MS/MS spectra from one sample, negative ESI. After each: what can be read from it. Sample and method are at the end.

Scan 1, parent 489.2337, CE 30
59.0139/100 (C2H3O2-)
85.9518/29
97.0662/34 (C6H9O-)
113.0612/33 (C6H9O2-)
159.0941/32
162.1231/31
Tentative composition C23H37O11-. This ion alone may not settle the call. Confidence 0.61. The spectrum may be mixed. Elutes at 912 s.

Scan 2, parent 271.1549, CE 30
57.0346/63 (C3H5O-)
59.0138/98 (C2H3O2-)
63.0525/61
73.0294/80 (C3H5O2-)
83.9528/55
87.0089/82 (C3H3O3-)
183.1032/71 (C10H15O3- loss of C4H8O2)
271.1550/100 (C14H23O5- precursor)
Tentative composition C14H23O5-. Confidence 0.61. The spectrum may be mixed. Elutes at 912 s.

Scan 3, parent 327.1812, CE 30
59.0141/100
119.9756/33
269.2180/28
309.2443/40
Tentative composition C17H27O6-. This scan alone may not settle the call. The spectrum may be mixed. Elutes at 912 s.

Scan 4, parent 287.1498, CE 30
59.0138/100 (C2H3O2-)
74.1071/3
80.0563/4
87.0087/7 (C3H3O3-)
153.8860/3
203.9736/12
227.9736/17
228.9821/4
Tentative composition C14H23O6-. Confidence 0.57. The spectrum may be mixed. Elutes at 912 s.

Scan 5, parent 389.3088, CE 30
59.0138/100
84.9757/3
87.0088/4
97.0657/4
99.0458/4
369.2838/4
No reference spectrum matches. Ranked ion formulas (unconfirmed): C22H45O3S- (score 0.73, explains 89%). If right, neutral C22H46O3S, [M-H]-. Under C22H45O3S-: peaks explained: 99.0458 C5H7O2-, 87.0088 C3H3O3-, 59.0138 C2H3O2-. The spectrum may be mixed. Elutes at 912 s.

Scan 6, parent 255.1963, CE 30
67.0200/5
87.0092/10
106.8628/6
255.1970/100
The ion is C15H27O3-. The spectrum may be mixed. Elutes at 912 s.

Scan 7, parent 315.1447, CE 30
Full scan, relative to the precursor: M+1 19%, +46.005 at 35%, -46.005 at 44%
59.0138/100 (C2H3O2-)
87.0089/27 (C3H3O3-)
150.9093/12
315.1437/26 (C15H23O7- precursor)
The ion is C15H23O7-. This scan alone may not settle the call. Confidence 0.93. Elutes at 912 s.

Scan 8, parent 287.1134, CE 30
59.0138/100 (C2H3O2-)
87.0090/6 (C3H3O3-)
185.9627/5
203.9741/11
227.9739/14
235.8249/5
242.2143/4
252.3082/4
269.1748/5
287.1142/9 (C13H19O7- precursor)
Tentative composition C13H19O7-. This ion alone may not settle the call. Confidence 0.69. The spectrum may be mixed. Elutes at 913 s.

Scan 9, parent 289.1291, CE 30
57.0345/7 (C3H5O-)
59.0138/100 (C2H3O2-)
60.0174/8
154.8043/6
190.9137/5
228.9762/12
The ion is C13H21O7-. This scan alone may not settle the call. Confidence 0.93. The spectrum may be mixed. Elutes at 913 s.

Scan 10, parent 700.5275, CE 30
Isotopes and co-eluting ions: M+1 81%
241.1853/3
241.1914/2
241.2173/100 (C15H29O2-)
242.2205/3
255.2329/11 (C16H31O2-)
281.2488/40 (C18H33O2-)
282.2544/4
438.2989/3
460.3198/4 (C24H47NO5P-)
478.3275/7
Likely formula C39H76NO7P ([M-H]-, ion C39H75NO7P-). Likely class: Glycerophospholipids. Confidence 0.96. Elutes at 913 s.

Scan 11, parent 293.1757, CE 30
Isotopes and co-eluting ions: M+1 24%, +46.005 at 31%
193.1602/100 (C13H21O-)
236.1070/29
249.1848/32
293.1761/61 (C17H25O4- precursor)
Likely formula C17H26O4 ([M-H]-, ion C17H25O4-). Confidence 0.81. Elutes at 913 s.

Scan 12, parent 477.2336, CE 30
57.0344/24 (C3H5O-)
59.0138/100 (C2H3O2-)
97.0660/47 (C6H9O-)
113.0610/29 (C6H9O2-)
Tentative composition C22H37O11-. Confidence 0.68. The spectrum may be mixed. Elutes at 913 s.

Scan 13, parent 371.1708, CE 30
59.0138/100 (C2H3O2-)
87.0092/37 (C3H3O3-)
136.9199/21
143.0718/26 (C7H11O3-)
246.9831/21
305.8678/22
347.9145/25
353.2732/29
The ion is C18H27O8-. This scan alone may not settle the call. Confidence 0.93. The spectrum may be mixed. Elutes at 913 s.

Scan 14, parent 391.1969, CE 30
59.0137/100 (C2H3O2-)
75.9514/17
87.0088/24 (C3H3O3-)
192.2186/15
Tentative composition C18H31O9-. Confidence 0.81. The spectrum may be mixed. Elutes at 913 s.

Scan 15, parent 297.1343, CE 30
73.8974/97
121.0303/100 (C7H5O2-)
Tentative composition C15H21O6-. This scan alone may not settle the call. Confidence 0.83. The spectrum may be mixed. Elutes at 913 s.

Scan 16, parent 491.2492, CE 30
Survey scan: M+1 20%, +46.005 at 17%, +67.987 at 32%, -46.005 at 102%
59.0139/100 (C2H3O2-)
71.0141/27 (C3H3O2-)
87.0082/24 (C3H3O3-)
127.0554/22 (C10H7-)
134.0888/19
383.8323/23
Tentative composition C23H39O11-. Confidence 0.59. Elutes at 913 s.

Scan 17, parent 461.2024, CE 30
57.0345/21 (C3H5O-)
58.9141/11
59.0138/100 (C2H3O2-)
86.0208/13
97.0658/19 (C6H9O-)
116.1421/13
262.7979/14
295.8645/12
The ion is C21H33O11-. This scan alone may not settle the call. Confidence 0.97. The spectrum may be mixed. Elutes at 913 s.

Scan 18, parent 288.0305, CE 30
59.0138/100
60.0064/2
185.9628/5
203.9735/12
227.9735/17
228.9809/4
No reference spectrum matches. Ranked ion formulas (unconfirmed): C11H12Cl2N3O2- (score 0.45, explains 95%). The spectrum may be mixed. Elutes at 914 s.

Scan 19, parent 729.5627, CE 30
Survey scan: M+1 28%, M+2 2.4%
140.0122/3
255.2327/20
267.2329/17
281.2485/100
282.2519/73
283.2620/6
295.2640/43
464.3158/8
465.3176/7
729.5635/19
Probably PE O-36:2, C41H80NO7P, as [M-H]-. What was isolated is the M+1 isotope of that ion. Confidence 0.90. Elutes at 914 s.

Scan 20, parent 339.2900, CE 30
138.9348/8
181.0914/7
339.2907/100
The ion is C21H39O3-. This scan alone may not settle the call. The spectrum may be mixed. Elutes at 914 s.

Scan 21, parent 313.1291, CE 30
59.0139/100 (C2H3O2-)
91.0222/34
255.1964/23
298.7560/18
313.1276/24 (C15H21O7- precursor)
Tentative composition C15H21O7-. This scan alone may not settle the call. Confidence 0.71. The spectrum may be mixed. Elutes at 914 s.

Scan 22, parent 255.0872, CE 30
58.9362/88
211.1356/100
The ion is C12H15O6-. This scan alone may not settle the call. The spectrum may be mixed. Elutes at 914 s.

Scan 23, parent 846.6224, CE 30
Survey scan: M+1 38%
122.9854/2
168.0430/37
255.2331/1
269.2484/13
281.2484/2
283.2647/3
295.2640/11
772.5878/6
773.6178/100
The ion is C46H89NO10P-. Elutes at 915 s.

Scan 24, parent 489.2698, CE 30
59.0139/100 (C2H3O2-)
73.0909/29
85.9955/24
87.0086/32 (C3H3O3-)
169.1768/24
Tentative composition C24H41O10-. This ion alone may not settle the call. Confidence 0.78. The spectrum may be mixed. Elutes at 915 s.

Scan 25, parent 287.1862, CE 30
59.0138/100 (C2H3O2-)
132.9653/3
185.9630/4
203.9741/8
227.9727/12
228.9817/5
Tentative composition C15H27O5-. This ion alone may not settle the call. Confidence 0.79. The spectrum may be mixed. Elutes at 915 s.

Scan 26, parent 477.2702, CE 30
57.0344/19 (C3H5O-)
59.0138/100 (C2H3O2-)
61.9883/21
73.0291/18 (C3H5O2-)
97.0660/37 (C6H9O-)
99.0455/19 (C5H7O2-)
153.9962/15
238.2666/17
297.2797/17 (C19H37O2-)
351.2463/17
Tentative composition C23H41O10-. This scan alone may not settle the call. Confidence 0.83. The spectrum may be mixed. Elutes at 915 s.

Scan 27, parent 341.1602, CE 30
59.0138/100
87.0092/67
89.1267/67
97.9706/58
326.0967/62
Tentative composition C17H25O7-. The spectrum may be mixed. Elutes at 915 s.

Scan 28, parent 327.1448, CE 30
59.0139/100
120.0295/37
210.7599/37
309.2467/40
Tentative composition C16H23O7-. This scan alone may not settle the call. The spectrum may be mixed. Elutes at 915 s.

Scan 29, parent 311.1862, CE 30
218.9888/32
223.2072/100 (C15H27O- loss of C2O4)
The ion is C17H27O5-. This scan alone may not settle the call. Confidence 0.94. The spectrum may be mixed. Elutes at 915 s.
Structure candidates for C17H28O5 [M-H]-, most likely first: COC(C)(C)CCCC(C)CC=C(C(=O)O)C(C)=CC(=O)O, p=0.36; other, p=0.64

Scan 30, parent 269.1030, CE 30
59.0139/100 (C2H3O2-)
165.0022/83
Tentative composition C13H17O6-. This scan alone may not settle the call. Confidence 0.71. The spectrum may be mixed. Elutes at 915 s.

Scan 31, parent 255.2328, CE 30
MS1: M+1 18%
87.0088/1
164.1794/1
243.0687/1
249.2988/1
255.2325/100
The ion is C16H31O2-. Possibly formed in the source. Elutes at 915 s.

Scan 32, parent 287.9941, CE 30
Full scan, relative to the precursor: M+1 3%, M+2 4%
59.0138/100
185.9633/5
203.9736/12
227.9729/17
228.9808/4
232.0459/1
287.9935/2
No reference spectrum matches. Ranked ion formulas (unconfirmed): C8H8N3O5P2- (score 0.44, explains 85%). Neutral losses: C2H4O2 to 227.9729. Elutes at 915 s.

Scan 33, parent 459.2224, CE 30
59.0138/100 (C2H3O2-)
97.0660/24 (C6H9O-)
202.0384/19
332.2929/19
451.1536/20
Tentative composition C22H35O10-. This scan alone may not settle the call. Confidence 0.71. The spectrum may be mixed. Elutes at 916 s.

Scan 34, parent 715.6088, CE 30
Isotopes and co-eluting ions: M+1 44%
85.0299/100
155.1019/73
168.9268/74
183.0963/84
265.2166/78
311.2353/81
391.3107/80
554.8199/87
Tentative composition C42H83O8-. This scan alone may not settle the call. Elutes at 917 s.

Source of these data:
Source: Caenorhabditis elegans
Mass spectrometer: Thermo Orbitrap ID-X Tribrid
Study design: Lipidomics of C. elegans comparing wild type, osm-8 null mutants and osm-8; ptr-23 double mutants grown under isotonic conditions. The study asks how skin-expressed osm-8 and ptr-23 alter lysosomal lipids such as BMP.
Material: whole worms (day 1 adults)
Time: day 1 adult
Method: negative mode lipidomics, C18
Genotype: osm-8(dr170) mutant
Medium: NGM plates with OP50, 51 mM NaCl
Title: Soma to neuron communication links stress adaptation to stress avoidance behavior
